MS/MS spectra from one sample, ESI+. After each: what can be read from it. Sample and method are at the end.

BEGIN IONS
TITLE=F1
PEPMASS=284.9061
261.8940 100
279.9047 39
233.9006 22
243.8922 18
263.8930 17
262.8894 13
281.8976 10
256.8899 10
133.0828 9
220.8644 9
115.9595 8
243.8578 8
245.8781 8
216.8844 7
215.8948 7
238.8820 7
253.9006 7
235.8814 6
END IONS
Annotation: Likely inorganic or metal-containing ion. A better scan would help confirm this. (p = 0.73). It comes off at 417 s.

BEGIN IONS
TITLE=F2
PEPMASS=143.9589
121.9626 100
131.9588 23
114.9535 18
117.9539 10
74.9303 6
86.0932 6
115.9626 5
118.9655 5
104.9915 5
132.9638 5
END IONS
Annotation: Likely inorganic or metal-containing ion. (p = 0.80). It comes off at 423 s.

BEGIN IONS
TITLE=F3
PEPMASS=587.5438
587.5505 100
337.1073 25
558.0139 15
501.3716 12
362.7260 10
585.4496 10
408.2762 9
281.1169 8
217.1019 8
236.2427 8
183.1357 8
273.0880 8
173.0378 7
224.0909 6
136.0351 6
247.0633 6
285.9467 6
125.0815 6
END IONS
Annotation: Composition C36H72N2NaO2+; not identified further. This ion alone may not settle the call. It comes off at 443 s.

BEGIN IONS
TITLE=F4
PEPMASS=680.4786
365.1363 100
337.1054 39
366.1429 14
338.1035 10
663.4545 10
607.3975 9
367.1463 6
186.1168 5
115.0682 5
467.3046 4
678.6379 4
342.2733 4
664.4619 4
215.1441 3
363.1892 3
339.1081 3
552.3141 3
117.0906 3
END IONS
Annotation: Ion formula probably C42H67NO4P+. A better scan would help confirm this. It comes off at 382 s.

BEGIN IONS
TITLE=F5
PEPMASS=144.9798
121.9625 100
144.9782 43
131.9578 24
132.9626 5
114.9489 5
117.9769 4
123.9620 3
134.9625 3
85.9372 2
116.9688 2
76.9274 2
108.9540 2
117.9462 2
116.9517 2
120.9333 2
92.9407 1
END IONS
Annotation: Likely inorganic or metal-containing ion. (p = 0.80). It comes off at 451 s.

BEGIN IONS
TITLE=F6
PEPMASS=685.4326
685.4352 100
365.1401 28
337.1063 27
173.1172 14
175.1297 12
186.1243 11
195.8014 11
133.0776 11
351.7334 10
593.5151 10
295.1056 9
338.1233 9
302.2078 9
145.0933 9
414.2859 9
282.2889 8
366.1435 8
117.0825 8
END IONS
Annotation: Composition C42H63NaO4P+; not identified further. This ion alone may not settle the call. It comes off at 378 s.

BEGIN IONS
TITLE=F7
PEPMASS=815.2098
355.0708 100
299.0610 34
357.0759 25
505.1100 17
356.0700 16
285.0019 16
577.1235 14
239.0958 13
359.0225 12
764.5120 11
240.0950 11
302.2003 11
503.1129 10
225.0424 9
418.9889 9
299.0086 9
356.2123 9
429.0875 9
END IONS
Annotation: Likely siloxane background ion. A better scan would help confirm this. (p = 0.93). It comes off at 411 s.

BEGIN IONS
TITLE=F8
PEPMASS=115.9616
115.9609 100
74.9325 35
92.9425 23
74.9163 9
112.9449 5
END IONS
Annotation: Likely inorganic or metal-containing ion. A better scan would help confirm this. (p = 0.78). It comes off at 423 s.

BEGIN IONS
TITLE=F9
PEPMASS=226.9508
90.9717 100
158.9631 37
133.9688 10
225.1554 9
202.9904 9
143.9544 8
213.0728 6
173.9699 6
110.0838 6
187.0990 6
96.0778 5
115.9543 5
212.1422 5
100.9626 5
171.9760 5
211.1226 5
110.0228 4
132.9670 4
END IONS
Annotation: Likely inorganic or metal-containing ion. (p = 0.80). It comes off at 450 s.

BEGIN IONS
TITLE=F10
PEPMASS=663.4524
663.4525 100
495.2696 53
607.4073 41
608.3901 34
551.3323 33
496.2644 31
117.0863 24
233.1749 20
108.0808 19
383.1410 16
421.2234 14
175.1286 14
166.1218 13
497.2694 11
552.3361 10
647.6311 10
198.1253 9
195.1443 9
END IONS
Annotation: Ion formula probably C42H64O4P+. It comes off at 378 s.

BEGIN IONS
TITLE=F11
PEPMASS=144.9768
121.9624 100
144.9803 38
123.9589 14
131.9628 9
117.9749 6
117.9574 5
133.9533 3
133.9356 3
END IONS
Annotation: Likely inorganic or metal-containing ion. A better scan would help confirm this. (p = 0.75). It comes off at 395 s.

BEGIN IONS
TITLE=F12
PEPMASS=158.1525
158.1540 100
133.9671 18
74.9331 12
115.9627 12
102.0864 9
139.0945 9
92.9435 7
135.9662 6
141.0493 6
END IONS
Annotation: Likely inorganic or metal-containing ion. A better scan would help confirm this. (p = 0.72). It comes off at 396 s.

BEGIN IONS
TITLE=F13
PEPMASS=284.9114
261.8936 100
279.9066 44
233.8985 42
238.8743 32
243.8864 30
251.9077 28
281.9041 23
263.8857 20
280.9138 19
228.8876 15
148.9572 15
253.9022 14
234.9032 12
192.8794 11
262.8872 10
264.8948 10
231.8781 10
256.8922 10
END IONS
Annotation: Likely inorganic or metal-containing ion. A better scan would help confirm this. (p = 0.75). It comes off at 413 s.

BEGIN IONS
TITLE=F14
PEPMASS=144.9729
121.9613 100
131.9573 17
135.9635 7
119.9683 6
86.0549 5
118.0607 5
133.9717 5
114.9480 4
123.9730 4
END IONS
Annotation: Likely inorganic or metal-containing ion. (p = 0.80). It comes off at 404 s.

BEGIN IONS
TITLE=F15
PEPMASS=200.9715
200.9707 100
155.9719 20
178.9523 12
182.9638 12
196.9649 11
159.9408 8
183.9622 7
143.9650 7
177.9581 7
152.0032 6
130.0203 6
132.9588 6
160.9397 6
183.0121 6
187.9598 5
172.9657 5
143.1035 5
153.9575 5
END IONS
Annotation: Likely inorganic or metal-containing ion. A better scan would help confirm this. (p = 0.78). It comes off at 448 s.

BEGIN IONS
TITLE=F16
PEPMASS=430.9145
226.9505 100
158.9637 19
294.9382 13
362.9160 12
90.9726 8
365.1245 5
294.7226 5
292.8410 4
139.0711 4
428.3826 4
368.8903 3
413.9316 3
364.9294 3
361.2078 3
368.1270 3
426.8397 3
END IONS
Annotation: Likely inorganic or metal-containing ion. (p = 0.80). It comes off at 450 s.

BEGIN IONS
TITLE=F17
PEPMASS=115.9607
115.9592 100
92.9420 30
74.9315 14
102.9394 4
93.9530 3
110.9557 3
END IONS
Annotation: Likely inorganic or metal-containing ion. (p = 0.80). It comes off at 446 s.

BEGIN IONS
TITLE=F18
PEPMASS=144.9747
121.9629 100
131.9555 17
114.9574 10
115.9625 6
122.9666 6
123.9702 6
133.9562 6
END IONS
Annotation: Likely inorganic or metal-containing ion. (p = 0.80). It comes off at 399 s.

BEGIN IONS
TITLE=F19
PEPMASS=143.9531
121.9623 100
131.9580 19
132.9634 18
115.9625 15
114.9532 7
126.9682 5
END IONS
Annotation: Likely inorganic or metal-containing ion. (p = 0.80). It comes off at 433 s.

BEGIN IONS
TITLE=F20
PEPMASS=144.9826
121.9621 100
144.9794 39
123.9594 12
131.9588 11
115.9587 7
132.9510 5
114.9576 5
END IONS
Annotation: Ion formula probably C5H2N2NaS+. A better scan would help confirm this. Much of the strong signal is not assigned to this ion. It comes off at 400 s.

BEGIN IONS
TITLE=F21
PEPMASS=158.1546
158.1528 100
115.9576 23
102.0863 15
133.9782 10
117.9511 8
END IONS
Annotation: Likely inorganic or metal-containing ion. A better scan would help confirm this. (p = 0.73). It comes off at 393 s.

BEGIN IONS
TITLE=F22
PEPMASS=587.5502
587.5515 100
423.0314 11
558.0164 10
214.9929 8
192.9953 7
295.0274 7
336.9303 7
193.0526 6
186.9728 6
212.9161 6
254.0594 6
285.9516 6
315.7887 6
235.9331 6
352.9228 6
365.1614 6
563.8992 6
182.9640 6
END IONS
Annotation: Composition C36H72N2NaO2+; not identified further. This ion alone may not settle the call. It comes off at 444 s.

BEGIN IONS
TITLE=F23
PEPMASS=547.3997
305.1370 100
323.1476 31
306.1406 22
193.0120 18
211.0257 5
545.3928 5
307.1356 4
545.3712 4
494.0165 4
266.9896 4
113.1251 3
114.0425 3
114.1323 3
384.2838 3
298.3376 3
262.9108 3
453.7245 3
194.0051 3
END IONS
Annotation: Likely formula C33H54O6 ([M+H]+, ion C33H55O6+). Class: Benzene and substituted derivatives. (p = 0.93). It comes off at 431 s.
Peak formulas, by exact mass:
193.0120 C9H5O5+
305.1370 C17H21O5+
323.1476 C17H23O6+
Ranked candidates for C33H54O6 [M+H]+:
Tris(2-ethylhexyl)trimellitate, CCCCC(CC)COC(=O)c1ccc(C(=O)OCC(CC)CCCC)c(C(=O)OCC(CC)CCCC)c1 30%
trioctyl benzene-1,2,4-tricarboxylate, CCCCCCCCOC(=O)c1ccc(C(=O)OCCCCCCCC)c(C(=O)OCCCCCCCC)c1 14%
tris(6-methylheptyl) benzene-1,2,4-tricarboxylate, CC(C)CCCCCOC(=O)c1ccc(C(=O)OCCCCCC(C)C)c(C(=O)OCCCCCC(C)C)c1 9%
trioctan-2-yl benzene-1,2,4-tricarboxylate, CCCCCCC(C)OC(=O)c1ccc(C(=O)OC(C)CCCCCC)c(C(=O)OC(C)CCCCCC)c1 4%
something else 43%

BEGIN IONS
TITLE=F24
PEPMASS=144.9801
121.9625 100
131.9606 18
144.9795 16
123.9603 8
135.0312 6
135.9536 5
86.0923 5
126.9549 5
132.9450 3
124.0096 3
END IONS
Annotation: Likely inorganic or metal-containing ion. (p = 0.80). It comes off at 425 s.

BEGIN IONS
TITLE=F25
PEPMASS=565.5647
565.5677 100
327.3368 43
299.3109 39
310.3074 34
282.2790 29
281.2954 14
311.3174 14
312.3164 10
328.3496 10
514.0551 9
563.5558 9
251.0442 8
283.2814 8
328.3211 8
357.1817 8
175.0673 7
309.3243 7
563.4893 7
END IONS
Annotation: Ion formula probably C36H73N2O2+. It comes off at 438 s.

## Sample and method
MS platform: maXis
Run type: blank
Study: DrugMetabolism
Tags: fecal, urine, skin, healthy subjects, drug metabolism
